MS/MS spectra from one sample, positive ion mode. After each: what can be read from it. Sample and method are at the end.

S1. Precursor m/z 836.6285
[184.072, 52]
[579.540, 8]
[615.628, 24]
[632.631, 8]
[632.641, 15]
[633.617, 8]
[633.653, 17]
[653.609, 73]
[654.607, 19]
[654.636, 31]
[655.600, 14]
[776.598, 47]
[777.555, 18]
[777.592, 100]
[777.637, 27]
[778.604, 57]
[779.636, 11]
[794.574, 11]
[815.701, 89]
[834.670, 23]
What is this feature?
Ion formula probably C47H92KNO6P+. Another ion of the same compound would help confirm this. Retention time: 8.2 min.

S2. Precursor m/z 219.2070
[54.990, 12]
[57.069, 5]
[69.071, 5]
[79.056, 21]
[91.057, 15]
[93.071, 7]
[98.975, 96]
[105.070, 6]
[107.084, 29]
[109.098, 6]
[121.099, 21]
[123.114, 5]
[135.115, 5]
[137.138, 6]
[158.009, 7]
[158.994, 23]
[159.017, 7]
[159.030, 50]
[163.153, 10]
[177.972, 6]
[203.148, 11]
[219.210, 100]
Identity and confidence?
No annotation. Retention time: 10.9 min.

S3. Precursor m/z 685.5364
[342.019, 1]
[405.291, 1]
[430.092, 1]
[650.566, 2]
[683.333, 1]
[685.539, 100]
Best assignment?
Ion formula probably C41H74NaO6+. Another ion of the same compound would help confirm this. Retention time: 8.5 min.

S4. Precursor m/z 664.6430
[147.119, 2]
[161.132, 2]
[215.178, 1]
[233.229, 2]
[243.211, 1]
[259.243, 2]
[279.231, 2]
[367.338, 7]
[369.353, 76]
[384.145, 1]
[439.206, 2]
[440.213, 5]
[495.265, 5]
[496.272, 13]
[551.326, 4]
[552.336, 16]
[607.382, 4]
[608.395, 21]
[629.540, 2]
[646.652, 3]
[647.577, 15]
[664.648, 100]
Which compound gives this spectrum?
Formula candidates: C46H82NO+ (28% of fragment height). Retention time: 9.3 min.

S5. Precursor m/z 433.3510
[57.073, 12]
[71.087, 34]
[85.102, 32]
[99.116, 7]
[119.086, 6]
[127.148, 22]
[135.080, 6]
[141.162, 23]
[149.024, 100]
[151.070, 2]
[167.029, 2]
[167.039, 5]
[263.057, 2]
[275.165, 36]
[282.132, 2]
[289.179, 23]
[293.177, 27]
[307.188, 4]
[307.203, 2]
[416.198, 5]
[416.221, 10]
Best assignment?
Small ions: 127.148 C9H19+, 119.086 C9H11+. Retention time: 5.0 min.

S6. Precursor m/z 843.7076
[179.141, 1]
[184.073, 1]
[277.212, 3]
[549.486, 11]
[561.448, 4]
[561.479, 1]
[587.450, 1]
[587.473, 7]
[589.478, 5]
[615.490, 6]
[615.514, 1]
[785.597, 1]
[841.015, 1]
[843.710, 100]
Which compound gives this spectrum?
Ion formula probably C51H96NaO7+. Retention time: 9.1 min.
Peaks:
- 179.141 C10H20NaO+
- 184.073 C9H12O4+•
- 561.448 C33H62NaO5+
- 589.478 C35H66NaO5+
- 843.710 precursor

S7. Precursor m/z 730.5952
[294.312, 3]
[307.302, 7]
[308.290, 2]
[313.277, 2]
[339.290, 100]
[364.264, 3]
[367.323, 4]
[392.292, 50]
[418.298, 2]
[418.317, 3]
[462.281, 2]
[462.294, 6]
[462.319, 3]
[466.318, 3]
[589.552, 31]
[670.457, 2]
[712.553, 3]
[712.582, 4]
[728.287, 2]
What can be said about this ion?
Formula candidates: C40H80N3O8+ (74% of fragment height). Retention time: 7.6 min.

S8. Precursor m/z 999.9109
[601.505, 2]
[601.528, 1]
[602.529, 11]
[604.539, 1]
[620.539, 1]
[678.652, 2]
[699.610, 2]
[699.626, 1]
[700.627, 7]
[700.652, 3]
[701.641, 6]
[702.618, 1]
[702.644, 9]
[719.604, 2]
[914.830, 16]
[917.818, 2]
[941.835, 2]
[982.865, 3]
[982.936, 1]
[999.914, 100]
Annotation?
Ion formula probably C64H120NO6+. What was isolated is the M+1 isotope of that ion. (p = 0.72). Retention time: 11.2 min.

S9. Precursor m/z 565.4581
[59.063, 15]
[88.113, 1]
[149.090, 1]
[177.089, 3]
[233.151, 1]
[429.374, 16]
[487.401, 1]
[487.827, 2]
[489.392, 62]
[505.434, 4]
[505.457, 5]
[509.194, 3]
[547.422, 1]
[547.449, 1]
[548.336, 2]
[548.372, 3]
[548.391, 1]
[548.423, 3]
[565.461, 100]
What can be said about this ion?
Formula candidates: C33H61N2O5+ (51% of fragment height). The first would be C33H60N2O5 as [M+H]+. Under C33H61N2O5+: fragments: 505.434 C31H57N2O3+, 489.392 C31H53O4+, 429.374 C29H49O2+. Retention time: 5.7 min.

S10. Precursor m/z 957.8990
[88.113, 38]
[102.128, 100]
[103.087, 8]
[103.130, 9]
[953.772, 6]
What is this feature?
Small ions: 103.087 C4H11N2O+, 102.128 C6H16N+, 88.113 C5H14N+. Retention time: 10.3 min.

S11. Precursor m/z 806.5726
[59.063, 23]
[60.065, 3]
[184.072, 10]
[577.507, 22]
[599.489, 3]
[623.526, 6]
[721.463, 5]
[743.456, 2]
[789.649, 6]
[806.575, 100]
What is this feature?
Ion formula probably C46H81NO8P+. Retention time: 9.6 min.

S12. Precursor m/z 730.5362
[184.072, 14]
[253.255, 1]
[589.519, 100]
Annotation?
Ion formula probably C40H77NO8P+. (p = 0.78). Retention time: 6.7 min.
Peaks:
- 184.072 C5H15NO4P+
- 589.519 C38H69O4+

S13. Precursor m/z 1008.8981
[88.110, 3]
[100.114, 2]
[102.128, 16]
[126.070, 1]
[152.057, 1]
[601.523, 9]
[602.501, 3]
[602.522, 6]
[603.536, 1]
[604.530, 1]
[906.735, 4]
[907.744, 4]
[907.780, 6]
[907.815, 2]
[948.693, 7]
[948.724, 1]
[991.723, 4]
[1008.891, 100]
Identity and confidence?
Ion formula probably C65H118NO6+. Retention time: 10.4 min.

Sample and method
Run type: pooled QC
Data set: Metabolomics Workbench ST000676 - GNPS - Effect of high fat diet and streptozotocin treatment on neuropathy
